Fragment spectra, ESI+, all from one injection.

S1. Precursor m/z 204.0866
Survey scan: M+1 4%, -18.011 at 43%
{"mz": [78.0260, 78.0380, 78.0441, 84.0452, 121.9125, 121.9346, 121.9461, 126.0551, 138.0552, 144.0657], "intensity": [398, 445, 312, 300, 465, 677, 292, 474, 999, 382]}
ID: The ion is C8H14NO5+. Some main peaks are unassigned, so the spectrum may be mixed. Eluted at 506 s.

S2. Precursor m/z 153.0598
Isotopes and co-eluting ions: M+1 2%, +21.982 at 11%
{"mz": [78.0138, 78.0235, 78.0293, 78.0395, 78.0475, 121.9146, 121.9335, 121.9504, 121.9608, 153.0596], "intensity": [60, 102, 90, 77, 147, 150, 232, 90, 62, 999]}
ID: Mass differences fit C2H5NO2 to 78.0293. Formula: undetermined. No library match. Eluted at 522 s.

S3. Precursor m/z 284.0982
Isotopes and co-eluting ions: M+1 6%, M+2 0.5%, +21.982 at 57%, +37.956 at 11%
{"mz": [78.0264, 78.0368, 78.0500, 110.0354, 121.9373, 121.9518, 135.0304, 152.0568, 153.0408], "intensity": [73, 59, 81, 48, 77, 45, 49, 999, 155], "annotation": ["", "", "", "C4H4N3O+", "", "", "", "", "C5H5N4O2+"]}
ID: C10H14N5O5+; most likely C10H13N5O5 as [M+H]+. No structure assigned. This scan alone may not settle the call. Eluted at 536 s.
Chance of each structure for C10H13N5O5 [M+H]+: Guanosine, Nc1nc2c(ncn2C2OC(CO)C(O)C2O)c(=O)[nH]1: 0.35; Crotonoside, Nc1nc(O)nc2c1ncn2C1OC(CO)C(O)C1O: 0.04; other: 0.61

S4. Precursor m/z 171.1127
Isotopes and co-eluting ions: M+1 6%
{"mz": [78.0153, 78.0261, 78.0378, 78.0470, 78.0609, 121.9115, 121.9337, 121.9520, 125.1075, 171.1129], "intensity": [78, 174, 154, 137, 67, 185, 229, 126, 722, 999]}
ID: C8H15N2O2+; most likely C8H14N2O2 as [M+H]+. No structure assigned. Eluted at 629 s.

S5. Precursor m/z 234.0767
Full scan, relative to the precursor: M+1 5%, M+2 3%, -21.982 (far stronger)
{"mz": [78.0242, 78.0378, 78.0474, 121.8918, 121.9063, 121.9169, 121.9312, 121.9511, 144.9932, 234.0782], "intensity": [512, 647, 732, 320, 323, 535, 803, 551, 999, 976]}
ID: The ion is C7H17NNaO4S+. Another ion of the same compound would help confirm this. Some main peaks are unassigned, so the spectrum may be mixed. Eluted at 635 s.

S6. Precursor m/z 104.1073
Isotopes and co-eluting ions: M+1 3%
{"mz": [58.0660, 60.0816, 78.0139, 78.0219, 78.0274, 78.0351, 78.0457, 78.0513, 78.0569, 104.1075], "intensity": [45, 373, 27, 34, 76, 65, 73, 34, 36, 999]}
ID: Mass differences fit C2H6O to 58.0660. Formula: undetermined. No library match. Eluted at 643 s.

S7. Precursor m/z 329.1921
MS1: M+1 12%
{"mz": [70.0659, 78.0294, 78.0415, 78.0518, 121.9337, 121.9449, 121.9647, 127.0874, 175.1190, 329.1931], "intensity": [468, 75, 75, 66, 71, 80, 60, 67, 210, 999], "annotation": ["C4H8N+", "", "", "", "", "", "", "C6H11N2O+", "C6H15N4O2+", "C13H25N6O4+ precursor"]}
ID: Best ion formula, uncertain: C13H25N6O4+. Eluted at 717 s.
Chance of each structure for C13H24N6O4 [M+H]+: H-Gly-Pro-Arg-OH, NCC(=O)N1CCCC1C(=O)NC(CCCN=C(N)N)C(=O)O: 0.23; prolylglycylarginine, NC(N)=NCCCC(NC(=O)CNC(=O)C1CCCN1)C(=O)O: 0.11; other: 0.66

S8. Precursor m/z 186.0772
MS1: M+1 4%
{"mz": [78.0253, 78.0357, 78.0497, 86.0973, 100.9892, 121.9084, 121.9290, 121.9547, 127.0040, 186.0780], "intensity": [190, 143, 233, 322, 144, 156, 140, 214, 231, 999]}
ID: Mass differences fit C3H9N to 127.0040. Formula: undetermined. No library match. Eluted at 722 s.

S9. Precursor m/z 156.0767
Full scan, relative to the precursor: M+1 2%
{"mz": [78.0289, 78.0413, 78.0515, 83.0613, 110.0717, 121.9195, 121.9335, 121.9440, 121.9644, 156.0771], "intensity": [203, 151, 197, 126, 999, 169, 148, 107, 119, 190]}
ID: The ion is C6H10N3O2+. Eluted at 728 s.

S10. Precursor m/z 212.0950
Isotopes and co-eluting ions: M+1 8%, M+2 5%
{"mz": [58.0660, 72.0816, 78.0421, 88.0764, 90.0920, 121.9462, 121.9643, 123.0113, 168.0687, 212.0952], "intensity": [49, 37, 10, 11, 45, 13, 11, 36, 17, 999], "annotation": ["C3H8N+", "C4H10N+", "", "C4H10NO+", "C4H12NO+", "", "", "C3H7O3S+ (loss of C4H11NO)", "", "C7H18NO4S+ precursor"]}
ID: The ion is C7H18NO4S+. Class: Organic sulfonic acids and derivatives. This scan alone may not settle the call. Eluted at 859 s.
Chance of each structure for C7H17NO4S [M+H]+: C[N+](C)(CCO)CCCS(=O)(=O)[O-]: 0.34; other: 0.66

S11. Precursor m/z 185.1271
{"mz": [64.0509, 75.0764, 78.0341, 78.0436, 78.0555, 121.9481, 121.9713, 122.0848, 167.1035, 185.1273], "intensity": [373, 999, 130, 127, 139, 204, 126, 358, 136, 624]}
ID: Formula: undetermined. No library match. Eluted at 1267 s.

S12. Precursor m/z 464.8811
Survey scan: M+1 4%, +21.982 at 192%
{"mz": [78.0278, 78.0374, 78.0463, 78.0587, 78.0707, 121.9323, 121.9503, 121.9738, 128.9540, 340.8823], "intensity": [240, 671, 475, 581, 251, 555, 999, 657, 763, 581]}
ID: Reads as inorganic or metal-containing ion. Eluted at 1490 s.

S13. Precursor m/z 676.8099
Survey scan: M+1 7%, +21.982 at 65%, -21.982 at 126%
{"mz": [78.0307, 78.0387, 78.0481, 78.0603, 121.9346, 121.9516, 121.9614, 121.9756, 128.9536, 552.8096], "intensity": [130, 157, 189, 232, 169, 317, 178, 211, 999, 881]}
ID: Reads as inorganic or metal-containing ion. Eluted at 1490 s.

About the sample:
Organism or sample type: Mus musculus
Mass spectrometer: Thermo Q Exactive HF hybrid Orbitrap
This injection: material: cultured cells; treatment: vehicle (control); vehicle: Vehicle; chromatography: HILIC; SeQuant ZIC- pHILIC (150 x 2.1mm, 5um)
Dataset: Targeting Pancreatic Cancer Metabolic Dependencies through Glutamine Antagonism.
Accession: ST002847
